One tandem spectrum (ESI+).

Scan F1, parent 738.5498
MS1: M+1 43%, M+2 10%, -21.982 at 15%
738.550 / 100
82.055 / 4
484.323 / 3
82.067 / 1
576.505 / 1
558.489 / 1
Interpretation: Best ion formula, uncertain: C40H77NNaO9+. Observed at 17.6 min. Energy setting: 32.

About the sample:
MS platform: Thermo Q Exactive HF-X Orbitrap
Preparation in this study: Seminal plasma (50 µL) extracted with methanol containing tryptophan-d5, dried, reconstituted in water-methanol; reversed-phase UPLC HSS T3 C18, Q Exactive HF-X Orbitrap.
Sample: run type: pooled QC; chromatography: Reversed phase; Acquity UPLC HSS T3 C18 (100 x 2.1mm, 1.8um); material: Seminal plasma
Data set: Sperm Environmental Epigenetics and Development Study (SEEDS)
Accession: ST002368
